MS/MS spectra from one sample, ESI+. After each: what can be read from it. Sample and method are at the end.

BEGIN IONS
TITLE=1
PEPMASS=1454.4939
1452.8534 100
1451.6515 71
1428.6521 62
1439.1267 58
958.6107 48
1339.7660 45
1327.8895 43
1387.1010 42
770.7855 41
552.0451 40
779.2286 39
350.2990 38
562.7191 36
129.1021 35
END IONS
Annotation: Low-mass fragments fit 129.1021 C6H13N2O+. Eluted at 563 s.

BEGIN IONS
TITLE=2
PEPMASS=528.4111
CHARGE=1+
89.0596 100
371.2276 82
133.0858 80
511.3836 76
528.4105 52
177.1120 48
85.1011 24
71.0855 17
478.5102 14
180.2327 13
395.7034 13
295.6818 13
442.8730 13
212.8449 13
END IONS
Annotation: [M+NH4]+ of C26H54O9; a weak lead is CCCCCCCCCCOCCOCCOCCOCCOCCOCCOCCOCCO or something close to it. Likely class: Organooxygen compounds. Eluted at 571 s.
Fragment ions: 71.0855 = C5H11+; 85.1011 = C6H13+; 89.0596 = C4H9O2+; 133.0858 = C6H13O3+; 177.1120 = C8H17O4+; 371.2276 = C16H35O9+; 511.3836 = C26H55O9+ (loss of NH3); 528.4105 = precursor
Candidates for C26H54O9 [M+NH4]+, with the chance of each: CCCCCCCCCCOCCOCCOCCOCCOCCOCCOCCOCCO 0.35; CC(C)CCCCCCCOCCOCCOCCOCCOCCOCCOCCOCCO 0.04; other 0.61

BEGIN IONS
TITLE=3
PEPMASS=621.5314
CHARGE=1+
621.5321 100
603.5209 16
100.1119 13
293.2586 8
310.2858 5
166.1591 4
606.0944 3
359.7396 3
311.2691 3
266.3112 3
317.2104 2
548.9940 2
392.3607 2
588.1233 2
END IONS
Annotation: Mass differences fit H2O to 603.5209. Low-mass fragments fit 166.1591 C11H20N+, 100.1119 C6H14N+. Ranked ion formulas (unconfirmed): C36H69N4O4+ (53% of fragment height). Eluted at 572 s.

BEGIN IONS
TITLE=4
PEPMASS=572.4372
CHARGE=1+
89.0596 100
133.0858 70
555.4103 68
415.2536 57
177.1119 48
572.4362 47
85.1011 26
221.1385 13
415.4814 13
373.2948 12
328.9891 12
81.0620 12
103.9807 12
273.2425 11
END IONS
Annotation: [M+NH4]+ of C28H58O10; a weak lead is CCCCCCCCCCOCCOCCOCCOCCOCCOCCOCCOCCOCCO or something close to it. Likely class: Organooxygen compounds. Eluted at 578 s.
Fragment ions: 85.1011 = C6H13+; 89.0596 = C4H9O2+; 133.0858 = C6H13O3+; 177.1119 = C8H17O4+; 221.1385 = C10H21O5+; 273.2425 = C16H33O3+; 415.2536 = C18H39O10+; 555.4103 = C28H59O10+ (loss of NH3); 572.4362 = precursor
Candidates for C28H58O10 [M+NH4]+, with the chance of each: CCCCCCCCCCOCCOCCOCCOCCOCCOCCOCCOCCOCCO 0.54; CC(C)CCCCCCCOCCOCCOCCOCCOCCOCCOCCOCCOCCO 0.04; other 0.42

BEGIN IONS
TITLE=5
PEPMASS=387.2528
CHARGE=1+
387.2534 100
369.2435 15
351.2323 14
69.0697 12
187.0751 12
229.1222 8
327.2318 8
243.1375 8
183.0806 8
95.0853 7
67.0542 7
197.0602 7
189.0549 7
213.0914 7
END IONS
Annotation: The ion is C24H35O4+. Eluted at 583 s.
Fragment ions: 67.0542 = C5H7+; 69.0697 = C5H9+; 95.0853 = C7H11+; 183.0806 = C13H11O+; 187.0751 = C12H11O2+; 189.0549 = C11H9O3+; 197.0602 = C13H9O2+; 213.0914 = C14H13O2+; 229.1222 = C15H17O2+; 243.1375 = C16H19O2+; 327.2318 = C22H31O2+ (loss of C2H4O2); 351.2323 = C24H31O2+ (loss of 2 H2O); 387.2534 = precursor

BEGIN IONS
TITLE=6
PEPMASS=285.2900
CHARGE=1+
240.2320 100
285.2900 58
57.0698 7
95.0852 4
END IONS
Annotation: [M+H]+ of C17H36N2O; a weak lead is N-[3-(Dimethylamino)propyl]dodecanamide, CCCCCCCCCCCC(=O)NCCCN(C)C or something close to it. Eluted at 587 s.
Fragment ions: 57.0698 = C4H9+; 95.0852 = C7H11+; 240.2320 = C15H30NO+ (loss of C2H7N); 285.2900 = precursor
Candidates for C17H36N2O [M+H]+, with the chance of each: N-[3-(Dimethylamino)propyl]dodecanamide, CCCCCCCCCCCC(=O)NCCCN(C)C 0.65; other 0.35

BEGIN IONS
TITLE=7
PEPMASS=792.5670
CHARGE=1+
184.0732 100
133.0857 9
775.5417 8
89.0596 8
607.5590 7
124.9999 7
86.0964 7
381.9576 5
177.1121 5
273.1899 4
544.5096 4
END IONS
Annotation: Low-mass fragments fit 133.0857 C6H13O3+, 89.0596 C4H9O2+, 86.0964 C5H12N+. Eluted at 592 s.

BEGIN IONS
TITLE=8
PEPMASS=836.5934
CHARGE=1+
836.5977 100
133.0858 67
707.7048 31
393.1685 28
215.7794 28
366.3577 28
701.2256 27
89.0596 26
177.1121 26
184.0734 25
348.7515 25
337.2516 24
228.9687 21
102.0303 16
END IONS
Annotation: Low-mass fragments fit 133.0858 C6H13O3+, 89.0596 C4H9O2+. Eluted at 594 s.

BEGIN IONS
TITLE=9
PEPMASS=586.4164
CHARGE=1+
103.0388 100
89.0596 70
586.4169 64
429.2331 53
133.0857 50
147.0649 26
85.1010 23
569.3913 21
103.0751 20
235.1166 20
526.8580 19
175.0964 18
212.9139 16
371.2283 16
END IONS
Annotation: Ion formula probably C28H60NO11+. This spectrum alone may not be enough to confirm it. Eluted at 604 s.
Fragment ions: 85.1010 = C6H13+; 89.0596 = C4H9O2+; 103.0388 = C4H7O3+; 103.0751 = C5H11O2+; 133.0857 = C6H13O3+; 147.0649 = C6H11O4+; 175.0964 = C8H15O4+; 235.1166 = C10H19O6+; 371.2283 = C16H35O9+; 429.2331 = C18H37O11+; 586.4169 = precursor

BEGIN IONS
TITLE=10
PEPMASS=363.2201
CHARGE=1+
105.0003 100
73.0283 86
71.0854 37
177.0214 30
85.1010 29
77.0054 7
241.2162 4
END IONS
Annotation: Ion formula probably C18H35O5S+. Eluted at 611 s.
Fragment ions: 71.0854 = C5H11+; 73.0283 = C3H5O2+; 77.0054 = C2H5OS+; 85.1010 = C6H13+; 105.0003 = C3H5O2S+; 177.0214 = C6H9O4S+; 241.2162 = C15H29O2+
Candidates for C18H34O5S [M+H]+, with the chance of each: CCCCCCCCCCCCOC(=O)CCS(=O)CCC(=O)O (in silico) 0.17; other 0.83

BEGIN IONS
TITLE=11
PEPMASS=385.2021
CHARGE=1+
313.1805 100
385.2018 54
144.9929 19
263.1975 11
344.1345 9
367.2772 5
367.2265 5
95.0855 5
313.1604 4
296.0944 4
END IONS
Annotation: Ion formula probably C18H34NaO5S+. Eluted at 611 s.
Fragment ions: 95.0855 = C7H11+; 144.9929 = C3H6NaO3S+; 263.1975 = C15H28NaO2+; 313.1805 = C15H30NaO3S+ (loss of C3H4O2); 385.2018 = precursor
Candidates for C18H34O5S [M+Na]+, with the chance of each: CCCCCCCCCCCCOC(=O)CCS(=O)CCC(=O)O (in silico) 0.13; other 0.87

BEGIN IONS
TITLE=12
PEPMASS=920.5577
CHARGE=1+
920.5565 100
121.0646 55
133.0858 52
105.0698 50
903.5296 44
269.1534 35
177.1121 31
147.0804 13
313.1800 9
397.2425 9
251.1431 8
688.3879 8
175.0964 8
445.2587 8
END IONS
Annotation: Ion formula probably C46H82NO17+. Eluted at 613 s.
Fragment ions: 105.0698 = C8H9+; 121.0646 = C8H9O+; 133.0858 = C6H13O3+; 147.0804 = C10H11O+; 175.0964 = C8H15O4+; 177.1121 = C8H17O4+; 251.1431 = C18H19O+; 269.1534 = C18H21O2+; 313.1800 = C20H25O3+; 397.2425 = C18H37O9+; 445.2587 = C26H37O6+; 688.3879 = C34H58NO13+; 903.5296 = C46H79O17+ (loss of NH3); 920.5565 = precursor

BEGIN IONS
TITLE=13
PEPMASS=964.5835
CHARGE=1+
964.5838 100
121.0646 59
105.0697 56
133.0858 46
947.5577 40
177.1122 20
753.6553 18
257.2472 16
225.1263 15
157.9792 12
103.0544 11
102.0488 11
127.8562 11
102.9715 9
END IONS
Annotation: Mass differences fit NH3 to 947.5577. Low-mass fragments fit 133.0858 C6H13O3+, 121.0646 C8H9O+, 105.0697 C8H9+, 103.0544 C8H7+. Eluted at 614 s.

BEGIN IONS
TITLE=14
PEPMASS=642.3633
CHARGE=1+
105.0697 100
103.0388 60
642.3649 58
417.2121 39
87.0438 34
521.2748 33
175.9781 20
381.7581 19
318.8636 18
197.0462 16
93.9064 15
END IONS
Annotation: Low-mass fragments fit 105.0697 C8H9+, 103.0388 C4H7O3+, 87.0438 C4H7O2+. Eluted at 621 s.

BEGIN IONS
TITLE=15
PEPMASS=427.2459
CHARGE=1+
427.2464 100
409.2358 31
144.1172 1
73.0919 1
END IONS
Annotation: Likely formula C24H36O5 ([M+Na]+, ion C24H36NaO5+). This scan alone may not settle the call. Eluted at 625 s.
Fragment ions: 409.2358 = C24H34NaO4+ (loss of H2O); 427.2464 = precursor

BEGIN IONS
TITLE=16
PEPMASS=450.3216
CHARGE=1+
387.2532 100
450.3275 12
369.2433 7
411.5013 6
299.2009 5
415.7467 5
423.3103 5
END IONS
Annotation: Ion formula probably C26H44NO5+. Likely class: Steroids and steroid derivatives. Eluted at 632 s.
Fragment ions: 369.2433 = C24H33O3+ (loss of C2H11NO2); 387.2532 = C24H35O4+ (loss of C2H9NO); 423.3103 = C25H43O5+ (loss of HCN)

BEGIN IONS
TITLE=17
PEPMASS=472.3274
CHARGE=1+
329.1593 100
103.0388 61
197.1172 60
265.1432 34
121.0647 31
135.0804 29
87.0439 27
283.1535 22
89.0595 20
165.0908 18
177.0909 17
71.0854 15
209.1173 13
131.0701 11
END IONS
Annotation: [M+NH4]+ of C25H42O7; a weak lead is CCCCCCCCCc1ccc(OCCOCCOCCOCCOCC(=O)O)cc1 or something close to it. Eluted at 632 s.
Fragment ions: 71.0854 = C5H11+; 87.0439 = C4H7O2+; 103.0388 = C4H7O3+; 121.0647 = C8H9O+; 131.0701 = C6H11O3+; 135.0804 = C9H11O+; 165.0908 = C10H13O2+; 177.0909 = C11H13O2+; 197.1172 = C11H17O3+; 209.1173 = C12H17O3+; 283.1535 = C15H23O5+; 329.1593 = C16H25O7+
Candidates for C25H42O7 [M+NH4]+, with the chance of each: CCCCCCCCCc1ccc(OCCOCCOCCOCCOCC(=O)O)cc1 0.21; CCC(C)CCC(CC)c1ccc(OCCOCCOCCOCCOCC(=O)O)cc1 0.09; CCCCCCC(C)(C)c1ccc(OCCOCCOCCOCCOCC(=O)O)cc1 (in silico) 0.05; other 0.65

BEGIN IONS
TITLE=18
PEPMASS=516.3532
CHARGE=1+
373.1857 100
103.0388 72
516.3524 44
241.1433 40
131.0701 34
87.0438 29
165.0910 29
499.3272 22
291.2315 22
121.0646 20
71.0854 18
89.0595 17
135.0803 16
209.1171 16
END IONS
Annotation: [M+NH4]+ of C27H46O8; a weak lead is CCCCCCCCCc1ccc(OCCOCCOCCOCCOCCOCC(=O)O)cc1 or something close to it. Eluted at 639 s.
Fragment ions: 71.0854 = C5H11+; 87.0438 = C4H7O2+; 103.0388 = C4H7O3+; 121.0646 = C8H9O+; 131.0701 = C6H11O3+; 135.0803 = C9H11O+; 165.0910 = C10H13O2+; 209.1171 = C12H17O3+; 241.1433 = C13H21O4+; 291.2315 = C19H31O2+; 373.1857 = C18H29O8+; 499.3272 = C27H47O8+ (loss of NH3); 516.3524 = precursor
Candidates for C27H46O8 [M+NH4]+, with the chance of each: CCCCCCCCCc1ccc(OCCOCCOCCOCCOCCOCC(=O)O)cc1 0.42; CCC(C)CCC(CC)c1ccc(OCCOCCOCCOCCOCCOCC(=O)O)cc1 0.08; other 0.50

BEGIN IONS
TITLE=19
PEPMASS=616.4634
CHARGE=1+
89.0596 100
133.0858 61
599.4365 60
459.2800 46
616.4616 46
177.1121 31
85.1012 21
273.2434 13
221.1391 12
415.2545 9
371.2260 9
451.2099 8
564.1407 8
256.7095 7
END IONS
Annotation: [M+NH4]+ of C30H62O11; a weak lead is CCCCCCCCCCOCCOCCOCCOCCOCCOCCOCCOCCOCCOCCO or something close to it. Likely class: Organooxygen compounds. Eluted at 640 s.
Fragment ions: 85.1012 = C6H13+; 89.0596 = C4H9O2+; 133.0858 = C6H13O3+; 177.1121 = C8H17O4+; 221.1391 = C10H21O5+; 415.2545 = C18H39O10+; 459.2800 = C20H43O11+; 599.4365 = C30H63O11+ (loss of NH3); 616.4616 = precursor
Candidates for C30H62O11 [M+NH4]+, with the chance of each: CCCCCCCCCCOCCOCCOCCOCCOCCOCCOCCOCCOCCOCCO 0.55; other 0.45

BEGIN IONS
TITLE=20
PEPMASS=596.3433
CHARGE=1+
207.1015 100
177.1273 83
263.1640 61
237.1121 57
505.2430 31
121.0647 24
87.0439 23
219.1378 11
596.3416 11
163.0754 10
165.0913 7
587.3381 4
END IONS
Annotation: Likely formula C31H46O10 ([M+NH4]+, ion C31H50NO10+). Eluted at 643 s.
Fragment ions: 87.0439 = C4H7O2+; 121.0647 = C8H9O+; 163.0754 = C10H11O2+; 165.0913 = C10H13O2+; 177.1273 = C12H17O+; 207.1015 = C12H15O3+; 219.1378 = C14H19O2+; 237.1121 = C13H17O4+; 263.1640 = C16H23O3+; 596.3416 = precursor

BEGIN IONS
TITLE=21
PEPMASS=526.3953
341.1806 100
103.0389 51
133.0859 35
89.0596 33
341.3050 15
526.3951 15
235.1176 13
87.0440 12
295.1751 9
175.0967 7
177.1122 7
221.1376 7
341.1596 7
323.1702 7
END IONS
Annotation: Likely formula C26H52O9 ([M+NH4]+, ion C26H56NO9+). Eluted at 644 s.
Fragment ions: 87.0440 = C4H7O2+; 89.0596 = C4H9O2+; 103.0389 = C4H7O3+; 133.0859 = C6H13O3+; 175.0967 = C8H15O4+; 177.1122 = C8H17O4+; 221.1376 = C10H21O5+; 235.1176 = C10H19O6+; 295.1751 = C13H27O7+; 341.1806 = C14H29O9+; 526.3951 = precursor
Candidates for C26H52O9 [M+NH4]+, with the chance of each: CCCCCCCCCCCCOCCOCCOCCOCCOCCOCCOCC(=O)O 0.15; other 0.85

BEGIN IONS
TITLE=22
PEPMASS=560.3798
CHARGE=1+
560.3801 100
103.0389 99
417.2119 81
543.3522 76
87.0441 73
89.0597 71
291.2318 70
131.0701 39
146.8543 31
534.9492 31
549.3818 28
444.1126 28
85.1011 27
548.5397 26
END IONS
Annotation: Mass differences fit NH3 to 543.3522. Ranked ion formulas (unconfirmed): C29H54NO9+ (64% of fragment height). The first would be C29H50O9 as [M+NH4]+. Assuming C29H54NO9+: peaks explained: 543.3522 C29H51O9+, 417.2119 C20H33O9+, 291.2318 C19H31O2+, 131.0701 C6H11O3+, 103.0389 C4H7O3+, 89.0597 C4H9O2+, 87.0441 C4H7O2+, 85.1011 C6H13+. Eluted at 645 s.

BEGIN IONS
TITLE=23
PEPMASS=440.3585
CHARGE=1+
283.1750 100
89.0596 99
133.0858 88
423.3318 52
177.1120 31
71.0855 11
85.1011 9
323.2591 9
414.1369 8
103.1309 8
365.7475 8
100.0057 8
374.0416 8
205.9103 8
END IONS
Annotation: [M+NH4]+ of C22H46O7; a weak lead is CCCCCCCCCCOCCOCCOCCOCCOCCOCCO or something close to it. Likely class: Organooxygen compounds. Eluted at 645 s.
Fragment ions: 71.0855 = C5H11+; 85.1011 = C6H13+; 89.0596 = C4H9O2+; 133.0858 = C6H13O3+; 177.1120 = C8H17O4+; 283.1750 = C12H27O7+; 423.3318 = C22H47O7+ (loss of NH3)
Candidates for C22H46O7 [M+NH4]+, with the chance of each: CCCCCCCCCCOCCOCCOCCOCCOCCOCCO 0.42; CCCCCCCCC(C)OCCOCCOCCOCCOCCOCCO (in silico) 0.05; CCCCCC(CCC)COCCOCCOCCOCCOCCOCCO 0.05; other 0.48

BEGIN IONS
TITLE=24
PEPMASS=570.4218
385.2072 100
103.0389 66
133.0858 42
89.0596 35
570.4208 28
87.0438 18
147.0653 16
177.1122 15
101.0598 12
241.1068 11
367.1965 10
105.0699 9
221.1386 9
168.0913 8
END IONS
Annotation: Ranked ion formulas (unconfirmed): C28H60NO10+ (79% of fragment height). The first would be C28H56O10 as [M+NH4]+. Assuming C28H60NO10+: fragments: 385.2072 C16H33O10+, 241.1068 C12H17O5+, 221.1386 C10H21O5+, 177.1122 C8H17O4+, 147.0653 C6H11O4+, 133.0858 C6H13O3+, 105.0699 C8H9+, 103.0389 C4H7O3+, 101.0598 C5H9O2+, 89.0596 C4H9O2+, 87.0438 C4H7O2+. Eluted at 653 s.

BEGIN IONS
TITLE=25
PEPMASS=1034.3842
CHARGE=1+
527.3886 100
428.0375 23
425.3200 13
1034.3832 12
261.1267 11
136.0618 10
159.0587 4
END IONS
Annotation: The ion is C39H71N7O17P3S+. Much of the strong signal is not assigned to this ion. Eluted at 653 s.

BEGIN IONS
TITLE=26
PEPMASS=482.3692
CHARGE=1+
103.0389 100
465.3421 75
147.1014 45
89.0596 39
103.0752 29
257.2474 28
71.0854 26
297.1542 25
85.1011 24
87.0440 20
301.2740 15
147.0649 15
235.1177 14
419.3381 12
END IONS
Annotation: [M+NH4]+ of C24H48O8; a weak lead is 3,6,9,12,15,18-Hexaoxatriacontanoic acid, CCCCCCCCCCCCOCCOCCOCCOCCOCCOCC(=O)O or something close to it. This scan alone may not settle the call. Eluted at 654 s.
Fragment ions: 71.0854 = C5H11+; 85.1011 = C6H13+; 87.0440 = C4H7O2+; 89.0596 = C4H9O2+; 103.0389 = C4H7O3+; 103.0752 = C5H11O2+; 147.0649 = C6H11O4+; 147.1014 = C7H15O3+; 235.1177 = C10H19O6+; 257.2474 = C16H33O2+; 297.1542 = C12H25O8+; 301.2740 = C18H37O3+; 465.3421 = C24H49O8+ (loss of NH3)
Candidates for C24H48O8 [M+NH4]+, with the chance of each: 3,6,9,12,15,18-Hexaoxatriacontanoic acid, CCCCCCCCCCCCOCCOCCOCCOCCOCCOCC(=O)O 0.58; other 0.42

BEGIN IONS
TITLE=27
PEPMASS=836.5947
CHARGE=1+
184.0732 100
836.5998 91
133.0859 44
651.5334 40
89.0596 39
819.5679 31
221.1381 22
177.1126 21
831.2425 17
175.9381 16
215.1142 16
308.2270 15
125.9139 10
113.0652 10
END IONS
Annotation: Mass differences fit NH3 to 819.5679. Low-mass fragments fit 133.0859 C6H13O3+, 89.0596 C4H9O2+. Eluted at 655 s.

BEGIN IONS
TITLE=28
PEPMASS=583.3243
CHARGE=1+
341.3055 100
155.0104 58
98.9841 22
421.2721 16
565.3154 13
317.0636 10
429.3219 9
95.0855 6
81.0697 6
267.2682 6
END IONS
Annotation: Probably LPI 18:0, C27H53O12P, as [M+H-H2O]+. Eluted at 664 s.
Fragment ions: 81.0697 = C6H9+; 95.0855 = C7H11+; 98.9841 = H4O4P+; 155.0104 = C3H8O5P+; 267.2682 = C18H35O+; 317.0636 = C9H18O10P+; 341.3055 = C21H41O3+; 421.2721 = C21H42O6P+; 429.3219 = C24H45O6+

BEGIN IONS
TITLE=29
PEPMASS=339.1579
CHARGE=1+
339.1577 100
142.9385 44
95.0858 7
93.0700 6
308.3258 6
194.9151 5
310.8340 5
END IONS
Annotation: Low-mass fragments fit 95.0858 C7H11+, 93.0700 C7H9+. Eluted at 666 s.

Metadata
Acquired on: Orbitrap Fusion Lumos
Study design: Bifidobacterium longum was grown for 8 hours with or without a bile salt hydrolase inhibitor (GR-7) and with cholic acid and deoxycholic acid. The study examines how inhibiting bile salt hydrolase changes the metabolome, with media and blank controls.
Run details: run type: blank; method: C18 reverse phase, positive ESI, Orbitrap Fusion Lumos
Dataset: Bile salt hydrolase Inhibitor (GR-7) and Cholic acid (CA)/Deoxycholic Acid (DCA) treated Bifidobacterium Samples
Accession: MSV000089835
